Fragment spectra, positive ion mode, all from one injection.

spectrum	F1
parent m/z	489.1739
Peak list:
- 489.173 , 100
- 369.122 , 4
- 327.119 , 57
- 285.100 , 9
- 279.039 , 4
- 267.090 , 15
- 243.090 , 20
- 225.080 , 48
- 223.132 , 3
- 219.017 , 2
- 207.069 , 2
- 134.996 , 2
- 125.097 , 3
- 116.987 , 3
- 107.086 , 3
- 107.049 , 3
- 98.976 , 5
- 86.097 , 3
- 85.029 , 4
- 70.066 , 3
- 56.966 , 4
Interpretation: Small ions: 125.097 C8H13O+, 107.049 C7H7O+, 86.097 C5H12N+, 85.029 C4H5O2+. Energy setting: 27.5.

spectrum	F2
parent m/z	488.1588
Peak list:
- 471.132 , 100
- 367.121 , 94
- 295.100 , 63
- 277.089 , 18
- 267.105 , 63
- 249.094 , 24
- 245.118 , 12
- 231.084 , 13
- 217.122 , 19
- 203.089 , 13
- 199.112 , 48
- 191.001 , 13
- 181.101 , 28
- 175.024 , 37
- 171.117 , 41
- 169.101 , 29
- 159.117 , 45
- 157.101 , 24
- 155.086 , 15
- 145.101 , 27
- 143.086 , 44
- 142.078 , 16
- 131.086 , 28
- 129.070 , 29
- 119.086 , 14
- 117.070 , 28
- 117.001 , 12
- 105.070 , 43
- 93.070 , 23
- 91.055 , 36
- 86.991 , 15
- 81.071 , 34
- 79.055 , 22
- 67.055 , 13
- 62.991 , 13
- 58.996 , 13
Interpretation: C21H30NO10S+; most likely C21H26O10S as [M+NH4]+. No structure assigned. Energy setting: 27.5.
Annotated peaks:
m/z 58.996 C2H3S+
m/z 62.991 CH3OS+
m/z 67.055 C5H7+
m/z 79.055 C6H7+
m/z 81.071 C6H9+
m/z 86.991 C3H3OS+
m/z 91.055 C7H7+
m/z 93.070 C7H9+
m/z 105.070 C8H9+
m/z 117.001 C4H5O2S+
m/z 117.070 C9H9+
m/z 119.086 C9H11+
m/z 129.070 C10H9+
m/z 131.086 C10H11+
m/z 142.078 C11H10+•
m/z 143.086 C11H11+
m/z 145.101 C11H13+
m/z 155.086 C12H11+
m/z 157.101 C12H13+
m/z 159.117 C12H15+
m/z 169.101 C13H13+
m/z 171.117 C13H15+
m/z 175.024 C6H7O6+
m/z 181.101 C14H13+
m/z 191.001 C6H7O5S+
m/z 199.112 C14H15O+
m/z 203.089 C13H15S+
m/z 217.122 C14H17O2+
m/z 231.084 C14H15OS+
m/z 245.118 C15H17O3+
m/z 249.094 C14H17O2S+
m/z 267.105 C14H19O3S+
m/z 277.089 C15H17O3S+
m/z 295.100 C15H19O4S+ loss of C6H11NO6
m/z 367.121 C18H23O6S+ loss of C3H7NO4
m/z 471.132 C21H27O10S+ loss of NH3

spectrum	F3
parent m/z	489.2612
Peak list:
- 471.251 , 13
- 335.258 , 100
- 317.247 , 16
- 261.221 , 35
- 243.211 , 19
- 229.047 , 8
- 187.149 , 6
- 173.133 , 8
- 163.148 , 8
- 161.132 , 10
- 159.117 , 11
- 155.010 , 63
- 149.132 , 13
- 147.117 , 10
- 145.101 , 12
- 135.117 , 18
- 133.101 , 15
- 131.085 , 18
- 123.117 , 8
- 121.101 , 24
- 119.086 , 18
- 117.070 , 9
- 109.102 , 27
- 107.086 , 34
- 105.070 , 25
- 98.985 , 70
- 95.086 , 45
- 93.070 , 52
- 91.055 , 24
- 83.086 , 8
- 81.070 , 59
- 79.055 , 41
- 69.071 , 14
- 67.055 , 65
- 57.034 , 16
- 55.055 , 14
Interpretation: Ion formula probably C24H42O8P+. Energy setting: 27.5.
Annotated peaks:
m/z 55.055 C4H7+
m/z 57.034 C3H5O+
m/z 67.055 C5H7+
m/z 69.071 C5H9+
m/z 79.055 C6H7+
m/z 81.070 C6H9+
m/z 83.086 C6H11+
m/z 91.055 C7H7+
m/z 93.070 C7H9+
m/z 95.086 C7H11+
m/z 98.985 H4O4P+
m/z 105.070 C8H9+
m/z 107.086 C8H11+
m/z 109.102 C8H13+
m/z 117.070 C9H9+
m/z 119.086 C9H11+
m/z 121.101 C9H13+
m/z 123.117 C9H15+
m/z 131.085 C10H11+
m/z 133.101 C10H13+
m/z 135.117 C10H15+
m/z 145.101 C11H13+
m/z 147.117 C11H15+
m/z 149.132 C11H17+
m/z 155.010 C3H8O5P+
m/z 159.117 C12H15+
m/z 161.132 C12H17+
m/z 163.148 C12H19+
m/z 173.133 C13H17+
m/z 187.149 C14H19+
m/z 229.047 C6H14O7P+
m/z 243.211 C18H27+
m/z 261.221 C18H29O+
m/z 317.247 C21H33O2+ loss of C3H9O6P
m/z 335.258 C21H35O3+ loss of C3H7O5P
m/z 471.251 C24H40O7P+ loss of H2O

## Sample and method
Organism listed for the study: Taraxacum mongolicum
Acquired on: Q Exactive
Project: Reference metabolome of Taraxacum mongolicum, several tissues, redundant spectra removed
